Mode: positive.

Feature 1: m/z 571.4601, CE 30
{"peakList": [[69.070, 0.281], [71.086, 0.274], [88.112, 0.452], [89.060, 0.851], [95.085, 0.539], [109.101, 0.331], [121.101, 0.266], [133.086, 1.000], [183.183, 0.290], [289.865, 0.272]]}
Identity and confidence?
Ion formula probably C29H64NO9+. The selected precursor is its M+1 isotope peak. RT 21.0 min.

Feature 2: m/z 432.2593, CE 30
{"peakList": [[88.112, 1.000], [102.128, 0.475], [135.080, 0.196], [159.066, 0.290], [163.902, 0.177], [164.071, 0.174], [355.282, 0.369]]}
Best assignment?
Fragments with one fitting formula: 135.080 C9H11O+, 102.128 C6H16N+, 88.112 C5H14N+. Formula: undetermined. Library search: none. RT 21.1 min.

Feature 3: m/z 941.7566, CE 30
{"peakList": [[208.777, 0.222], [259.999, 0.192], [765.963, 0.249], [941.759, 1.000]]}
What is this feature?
Ion formula C60H102NaO6+; adduct and structure open. This ion alone may not settle the call. The spectrum may be mixed. RT 20.9 min.

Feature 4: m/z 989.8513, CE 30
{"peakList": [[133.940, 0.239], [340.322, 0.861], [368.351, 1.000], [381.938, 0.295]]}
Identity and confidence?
Ion formula probably C65H113O6+. This ion alone may not settle the call. Some main peaks are unassigned, so the spectrum may be mixed. RT 20.7 min.

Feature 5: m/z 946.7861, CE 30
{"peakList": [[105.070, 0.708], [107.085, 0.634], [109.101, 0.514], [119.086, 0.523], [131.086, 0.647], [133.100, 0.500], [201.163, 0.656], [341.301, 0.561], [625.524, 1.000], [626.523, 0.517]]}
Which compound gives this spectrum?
Ion formula C61H104NO6+; adduct and structure open. RT 20.4 min.
Peaks:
  201.163: C15H21+
  133.100: C10H13+
  131.086: C10H11+
  119.086: C9H11+
  109.101: C8H13+
  107.085: C8H11+
  105.070: C8H9+

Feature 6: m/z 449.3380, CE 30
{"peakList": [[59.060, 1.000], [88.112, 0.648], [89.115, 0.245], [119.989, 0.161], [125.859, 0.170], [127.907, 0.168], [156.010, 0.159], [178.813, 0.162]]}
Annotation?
Fragments with one fitting formula: 88.112 C5H14N+, 59.060 C2H7N2+. Ranked ion formulas (unconfirmed): C26H45N2O4+ (score 0.11, explains 42%). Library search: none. RT 20.3 min.

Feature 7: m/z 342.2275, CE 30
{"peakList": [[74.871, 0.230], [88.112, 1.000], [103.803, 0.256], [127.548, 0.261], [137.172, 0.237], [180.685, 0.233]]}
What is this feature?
Ion formula probably C18H32NO5+. This ion alone may not settle the call. Some main peaks are unassigned, so the spectrum may be mixed. RT 20.5 min.

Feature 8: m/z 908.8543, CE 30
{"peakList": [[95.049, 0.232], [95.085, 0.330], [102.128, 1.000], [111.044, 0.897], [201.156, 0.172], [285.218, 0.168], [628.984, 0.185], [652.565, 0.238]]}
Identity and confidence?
Ion formula probably C57H112NO6+. The selected precursor is its M+2 isotope peak. RT 21.0 min.

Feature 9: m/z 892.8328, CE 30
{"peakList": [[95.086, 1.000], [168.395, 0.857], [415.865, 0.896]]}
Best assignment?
Ion formula probably C56H110NO6+. A better scan would help confirm this. RT 21.0 min.

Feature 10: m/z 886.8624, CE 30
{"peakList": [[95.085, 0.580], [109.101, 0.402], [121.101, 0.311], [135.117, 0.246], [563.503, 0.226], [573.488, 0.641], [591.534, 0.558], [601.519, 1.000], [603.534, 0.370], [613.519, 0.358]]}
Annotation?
Fragments with one fitting formula: 135.117 C10H15+, 121.101 C9H13+, 109.101 C8H13+, 95.085 C7H11+. Formula: undetermined. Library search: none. The spectrum may be mixed. RT 21.0 min.

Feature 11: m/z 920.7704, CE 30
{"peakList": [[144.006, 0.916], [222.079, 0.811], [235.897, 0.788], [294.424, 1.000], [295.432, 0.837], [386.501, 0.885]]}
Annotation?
Ion formula probably C59H102NO6+. A better scan would help confirm this. Some main peaks are unassigned, so the spectrum may be mixed. RT 20.7 min.

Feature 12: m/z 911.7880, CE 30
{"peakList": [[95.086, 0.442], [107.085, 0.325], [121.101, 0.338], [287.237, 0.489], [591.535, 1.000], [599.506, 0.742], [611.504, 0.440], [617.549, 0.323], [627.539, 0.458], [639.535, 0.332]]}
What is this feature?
Ion formula probably C58H104NO6+. RT 21.0 min.

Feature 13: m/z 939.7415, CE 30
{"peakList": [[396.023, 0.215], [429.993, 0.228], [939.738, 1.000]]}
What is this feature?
Ion formula C60H100NaO6+; adduct and structure open. This ion alone may not settle the call. The spectrum may be mixed. RT 20.7 min.

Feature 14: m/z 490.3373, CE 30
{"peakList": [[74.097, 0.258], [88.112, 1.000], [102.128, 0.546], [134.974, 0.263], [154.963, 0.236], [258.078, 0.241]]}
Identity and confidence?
Fragments with one fitting formula: 102.128 C6H16N+, 88.112 C5H14N+, 74.097 C4H12N+. Formula: undetermined. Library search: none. RT 21.1 min.

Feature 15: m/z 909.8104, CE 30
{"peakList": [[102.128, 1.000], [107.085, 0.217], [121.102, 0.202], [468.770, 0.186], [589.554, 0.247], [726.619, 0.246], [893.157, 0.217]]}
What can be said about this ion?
Fragments with one fitting formula: 107.085 C8H11+, 102.128 C6H16N+. Formula: undetermined. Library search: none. The spectrum may be mixed. RT 21.1 min.

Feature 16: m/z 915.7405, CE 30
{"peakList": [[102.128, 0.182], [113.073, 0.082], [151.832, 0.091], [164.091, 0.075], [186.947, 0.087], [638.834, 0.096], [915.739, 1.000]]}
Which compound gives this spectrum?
Ion formula probably C58H100NaO6+. A better scan would help confirm this. The spectrum may be mixed. RT 20.8 min.

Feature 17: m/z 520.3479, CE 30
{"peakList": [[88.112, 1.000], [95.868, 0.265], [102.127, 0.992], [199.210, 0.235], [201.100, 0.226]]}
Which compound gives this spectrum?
Fragments with one fitting formula: 102.127 C6H16N+, 88.112 C5H14N+. Formula: undetermined. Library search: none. RT 21.0 min.

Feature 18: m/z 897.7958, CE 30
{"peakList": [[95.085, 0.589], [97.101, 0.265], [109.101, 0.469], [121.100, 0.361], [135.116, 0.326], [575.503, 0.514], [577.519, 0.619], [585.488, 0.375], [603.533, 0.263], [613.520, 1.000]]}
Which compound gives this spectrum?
Fragments with one fitting formula: 135.116 C10H15+, 109.101 C8H13+, 97.101 C7H13+, 95.085 C7H11+. Formula: undetermined. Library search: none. The spectrum may be mixed. RT 20.9 min.

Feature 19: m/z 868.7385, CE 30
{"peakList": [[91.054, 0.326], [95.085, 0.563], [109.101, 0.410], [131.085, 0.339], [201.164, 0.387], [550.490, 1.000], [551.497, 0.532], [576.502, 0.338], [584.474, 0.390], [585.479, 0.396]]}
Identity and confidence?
Ion formula probably C55H98NO6+. RT 20.4 min.
Peaks:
  201.164: C15H21+
  131.085: C10H11+
  109.101: C8H13+
  95.085: C7H11+
  91.054: C7H7+

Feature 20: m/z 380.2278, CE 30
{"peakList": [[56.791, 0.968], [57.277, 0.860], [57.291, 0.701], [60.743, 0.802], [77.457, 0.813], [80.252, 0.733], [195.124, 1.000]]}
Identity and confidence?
Ion formula probably C17H34NO8+. This ion alone may not settle the call. Some main peaks are unassigned, so the spectrum may be mixed. RT 20.6 min.

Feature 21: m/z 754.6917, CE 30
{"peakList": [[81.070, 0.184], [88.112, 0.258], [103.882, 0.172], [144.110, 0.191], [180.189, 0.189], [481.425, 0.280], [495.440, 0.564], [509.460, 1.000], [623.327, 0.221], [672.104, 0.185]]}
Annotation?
Ion formula probably C46H92NO6+. A better scan would help confirm this. RT 20.5 min.

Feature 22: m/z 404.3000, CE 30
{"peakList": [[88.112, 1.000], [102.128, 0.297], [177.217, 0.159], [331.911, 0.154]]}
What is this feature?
Ion formula probably C21H42NO6+. A better scan would help confirm this. The spectrum may be mixed. RT 21.1 min.
Peaks:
  102.128: C6H16N+
  88.112: C5H14N+

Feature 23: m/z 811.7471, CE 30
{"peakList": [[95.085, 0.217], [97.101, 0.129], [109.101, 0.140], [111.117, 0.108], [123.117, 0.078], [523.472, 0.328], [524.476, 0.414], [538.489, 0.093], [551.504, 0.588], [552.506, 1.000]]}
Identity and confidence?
Fragments with one fitting formula: 111.117 C8H15+, 109.101 C8H13+, 97.101 C7H13+, 95.085 C7H11+. Formula: undetermined. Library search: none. RT 20.9 min.

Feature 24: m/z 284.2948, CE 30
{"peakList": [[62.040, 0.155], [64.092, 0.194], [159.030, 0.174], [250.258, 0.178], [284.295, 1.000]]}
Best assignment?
Ion formula probably C18H38NO+. RT 20.7 min.

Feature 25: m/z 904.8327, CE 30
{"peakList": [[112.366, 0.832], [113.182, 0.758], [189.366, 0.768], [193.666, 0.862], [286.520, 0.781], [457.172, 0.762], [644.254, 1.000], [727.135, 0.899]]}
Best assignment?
Ion formula C57H110NO6+; adduct and structure open. A better scan would help confirm this. Some main peaks are unassigned, so the spectrum may be mixed. RT 21.0 min.

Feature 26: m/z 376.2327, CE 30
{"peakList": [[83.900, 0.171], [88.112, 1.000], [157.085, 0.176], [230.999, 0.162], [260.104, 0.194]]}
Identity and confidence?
Fragments with one fitting formula: 88.112 C5H14N+. Ranked ion formulas (unconfirmed): C18H34NO7+ (score 0.34, explains 37%). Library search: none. The spectrum may be mixed. RT 20.6 min.

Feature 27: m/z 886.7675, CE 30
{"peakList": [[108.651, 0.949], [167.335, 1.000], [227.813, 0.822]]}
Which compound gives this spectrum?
Ion formula probably C56H102NO6+. The selected precursor is its M+2 isotope peak. RT 20.6 min.

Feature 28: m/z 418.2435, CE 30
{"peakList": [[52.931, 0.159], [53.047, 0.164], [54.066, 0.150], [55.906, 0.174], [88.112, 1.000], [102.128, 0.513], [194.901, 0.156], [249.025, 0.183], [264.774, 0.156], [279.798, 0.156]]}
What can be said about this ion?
Fragments with one fitting formula: 102.128 C6H16N+, 88.112 C5H14N+. Formula: undetermined. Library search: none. The spectrum may be mixed. RT 20.8 min.

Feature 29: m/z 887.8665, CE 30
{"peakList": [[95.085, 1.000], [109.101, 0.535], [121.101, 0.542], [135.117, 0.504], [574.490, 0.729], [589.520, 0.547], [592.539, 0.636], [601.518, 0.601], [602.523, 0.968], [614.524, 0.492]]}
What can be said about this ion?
Fragments with one fitting formula: 135.117 C10H15+, 121.101 C9H13+, 109.101 C8H13+, 95.085 C7H11+. Formula: undetermined. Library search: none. The spectrum may be mixed. RT 21.0 min.

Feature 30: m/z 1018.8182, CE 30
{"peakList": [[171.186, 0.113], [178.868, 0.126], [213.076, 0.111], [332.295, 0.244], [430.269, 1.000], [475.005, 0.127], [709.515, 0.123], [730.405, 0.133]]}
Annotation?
Likely formula C59H114NO8P ([M+Na]+, ion C59H114NNaO8P+). This ion alone may not settle the call. RT 20.5 min.
Peaks:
  430.269: C20H42NNaO5P+
  332.295: C22H38NO+
  213.076: C10H13O5+

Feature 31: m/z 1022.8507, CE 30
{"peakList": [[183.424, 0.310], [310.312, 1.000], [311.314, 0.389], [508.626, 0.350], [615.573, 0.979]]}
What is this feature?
Ion formula probably C61H117NO8P+. RT 20.3 min.

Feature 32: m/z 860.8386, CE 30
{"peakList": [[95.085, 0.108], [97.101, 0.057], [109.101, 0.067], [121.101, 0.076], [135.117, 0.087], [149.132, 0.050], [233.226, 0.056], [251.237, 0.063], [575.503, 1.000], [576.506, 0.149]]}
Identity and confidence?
Fragments with one fitting formula: 149.132 C11H17+, 135.117 C10H15+, 121.101 C9H13+, 109.101 C8H13+, 97.101 C7H13+, 95.085 C7H11+. Formula: undetermined. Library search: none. The spectrum may be mixed. RT 21.0 min.

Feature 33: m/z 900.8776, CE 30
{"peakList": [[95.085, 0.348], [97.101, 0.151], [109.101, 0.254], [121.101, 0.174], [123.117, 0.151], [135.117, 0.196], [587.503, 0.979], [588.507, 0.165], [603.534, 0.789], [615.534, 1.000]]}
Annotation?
Fragments with one fitting formula: 135.117 C10H15+, 123.117 C9H15+, 121.101 C9H13+, 109.101 C8H13+, 97.101 C7H13+, 95.085 C7H11+. Formula: undetermined. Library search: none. The spectrum may be mixed. RT 21.1 min.

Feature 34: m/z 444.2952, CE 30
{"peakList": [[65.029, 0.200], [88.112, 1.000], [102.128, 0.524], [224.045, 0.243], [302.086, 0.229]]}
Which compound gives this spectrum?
Fragments with one fitting formula: 102.128 C6H16N+, 88.112 C5H14N+. Formula: undetermined. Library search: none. RT 21.1 min.

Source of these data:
Organism or sample type: Caenorhabditis elegans
Instrument: Thermo Orbitrap ID-X Tribrid
Medium: NGM plates with OP50, 51 mM NaCl
Genotype: osm-8(dr170) mutant
Method: positive mode lipidomics, C18
Material: whole worms (day 1 adults)
Time: day 1 adult
Sample metadata: sample source: C.Elegans tissue
Study: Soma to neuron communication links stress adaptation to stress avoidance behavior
